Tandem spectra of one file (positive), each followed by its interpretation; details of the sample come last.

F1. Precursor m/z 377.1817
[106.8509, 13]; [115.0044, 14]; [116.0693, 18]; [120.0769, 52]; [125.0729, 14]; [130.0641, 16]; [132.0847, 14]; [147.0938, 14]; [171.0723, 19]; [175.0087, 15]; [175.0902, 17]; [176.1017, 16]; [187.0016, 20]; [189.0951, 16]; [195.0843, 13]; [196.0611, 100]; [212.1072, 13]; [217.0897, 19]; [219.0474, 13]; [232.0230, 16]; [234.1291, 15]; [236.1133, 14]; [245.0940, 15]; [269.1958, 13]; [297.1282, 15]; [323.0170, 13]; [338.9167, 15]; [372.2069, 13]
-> Low-mass fragments fit 116.0693 C5H10NO2+. Eluted at 2.8 min.

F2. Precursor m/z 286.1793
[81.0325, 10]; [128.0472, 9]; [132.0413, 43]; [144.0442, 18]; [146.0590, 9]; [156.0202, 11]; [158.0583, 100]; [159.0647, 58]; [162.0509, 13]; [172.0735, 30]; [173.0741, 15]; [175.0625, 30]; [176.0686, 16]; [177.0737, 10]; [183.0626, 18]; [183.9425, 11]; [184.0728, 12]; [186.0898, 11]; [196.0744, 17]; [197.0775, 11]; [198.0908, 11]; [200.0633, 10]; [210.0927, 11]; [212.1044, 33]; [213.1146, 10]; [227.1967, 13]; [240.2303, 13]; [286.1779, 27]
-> Composition C18H24NO2+; not identified further. This scan alone may not settle the call. Some main peaks are unassigned, so the spectrum may be mixed. Eluted at 5.9 min.

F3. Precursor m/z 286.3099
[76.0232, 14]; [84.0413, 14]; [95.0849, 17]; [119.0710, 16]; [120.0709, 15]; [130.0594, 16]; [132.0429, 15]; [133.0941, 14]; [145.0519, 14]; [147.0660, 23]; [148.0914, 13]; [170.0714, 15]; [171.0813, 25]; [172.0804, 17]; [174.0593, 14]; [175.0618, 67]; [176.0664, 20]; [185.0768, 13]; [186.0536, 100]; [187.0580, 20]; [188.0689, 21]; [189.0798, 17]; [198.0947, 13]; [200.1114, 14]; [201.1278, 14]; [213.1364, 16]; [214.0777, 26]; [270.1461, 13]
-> Not annotated. Eluted at 8.1 min.

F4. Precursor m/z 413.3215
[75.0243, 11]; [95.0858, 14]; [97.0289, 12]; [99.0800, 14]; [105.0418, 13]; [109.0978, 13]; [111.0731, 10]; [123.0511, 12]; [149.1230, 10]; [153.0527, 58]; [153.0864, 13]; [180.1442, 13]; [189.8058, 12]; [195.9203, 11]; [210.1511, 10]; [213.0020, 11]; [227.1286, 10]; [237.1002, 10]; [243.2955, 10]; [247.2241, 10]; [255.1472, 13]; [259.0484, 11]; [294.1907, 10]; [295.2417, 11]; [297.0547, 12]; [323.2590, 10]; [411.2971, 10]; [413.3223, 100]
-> Low-mass fragments fit 97.0289 C5H5O2+, 95.0858 C7H11+. Eluted at 8.7 min.

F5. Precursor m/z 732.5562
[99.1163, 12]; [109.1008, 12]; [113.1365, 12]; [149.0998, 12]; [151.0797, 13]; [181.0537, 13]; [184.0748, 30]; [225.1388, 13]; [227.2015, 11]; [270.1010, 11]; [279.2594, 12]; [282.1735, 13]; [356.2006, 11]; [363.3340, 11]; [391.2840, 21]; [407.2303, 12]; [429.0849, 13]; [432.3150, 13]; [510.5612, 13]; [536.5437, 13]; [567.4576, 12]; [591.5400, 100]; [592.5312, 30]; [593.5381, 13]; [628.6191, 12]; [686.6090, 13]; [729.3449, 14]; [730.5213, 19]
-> Losses from the precursor: C2H8NO4P to 591.5400. Tentative composition C40H79NO8P+. Eluted at 10.5 min.

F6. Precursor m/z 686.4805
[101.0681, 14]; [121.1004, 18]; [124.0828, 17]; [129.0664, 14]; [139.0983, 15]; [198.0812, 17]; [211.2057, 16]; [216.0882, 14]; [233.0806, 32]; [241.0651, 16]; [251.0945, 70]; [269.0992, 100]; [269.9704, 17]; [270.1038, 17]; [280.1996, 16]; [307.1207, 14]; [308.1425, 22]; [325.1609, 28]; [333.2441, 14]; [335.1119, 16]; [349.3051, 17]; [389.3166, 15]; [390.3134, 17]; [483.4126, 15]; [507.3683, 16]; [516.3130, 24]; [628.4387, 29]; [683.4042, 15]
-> Tentative composition C37H68NO10+. This ion alone may not settle the call. Confidence 0.55. Eluted at 10.5 min.

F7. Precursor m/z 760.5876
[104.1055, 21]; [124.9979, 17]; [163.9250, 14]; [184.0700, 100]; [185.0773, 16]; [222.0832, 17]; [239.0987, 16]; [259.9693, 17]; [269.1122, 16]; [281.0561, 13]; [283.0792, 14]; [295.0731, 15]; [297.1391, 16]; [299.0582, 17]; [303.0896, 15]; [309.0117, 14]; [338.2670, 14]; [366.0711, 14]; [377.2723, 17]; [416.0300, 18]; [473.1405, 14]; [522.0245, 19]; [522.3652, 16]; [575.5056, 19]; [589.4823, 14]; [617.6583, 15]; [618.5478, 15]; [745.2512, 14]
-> Tentative composition C42H83NO8P+. Eluted at 11.6 min.

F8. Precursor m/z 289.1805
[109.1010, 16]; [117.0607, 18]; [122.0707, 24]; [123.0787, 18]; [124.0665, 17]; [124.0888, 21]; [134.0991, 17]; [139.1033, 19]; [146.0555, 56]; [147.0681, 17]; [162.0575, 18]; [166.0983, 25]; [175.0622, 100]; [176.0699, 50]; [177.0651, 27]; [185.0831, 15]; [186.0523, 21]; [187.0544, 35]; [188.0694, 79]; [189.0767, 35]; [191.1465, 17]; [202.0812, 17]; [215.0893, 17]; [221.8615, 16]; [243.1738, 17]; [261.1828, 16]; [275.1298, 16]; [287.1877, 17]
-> Losses from the precursor: CH2O2 to 243.1738. Low-mass fragments fit 109.1010 C8H13+. Eluted at 12.2 min.

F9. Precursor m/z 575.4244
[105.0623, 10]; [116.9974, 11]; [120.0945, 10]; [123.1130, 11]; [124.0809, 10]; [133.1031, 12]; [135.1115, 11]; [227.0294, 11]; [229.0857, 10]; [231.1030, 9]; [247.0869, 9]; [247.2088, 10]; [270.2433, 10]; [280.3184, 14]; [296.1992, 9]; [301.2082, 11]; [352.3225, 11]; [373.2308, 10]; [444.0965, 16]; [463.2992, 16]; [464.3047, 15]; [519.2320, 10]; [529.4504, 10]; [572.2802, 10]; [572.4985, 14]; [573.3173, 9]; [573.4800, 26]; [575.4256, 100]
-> Tentative composition C33H60NaO6+. This scan alone may not settle the call. Eluted at 12.5 min.

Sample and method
Sample origin: Pseudomonas aeruginosa
MS platform: maXis
Strain: PA14
Treatment: no bicarbonate (control)
Data set: Bicarbonate and Pseudomonas 3D
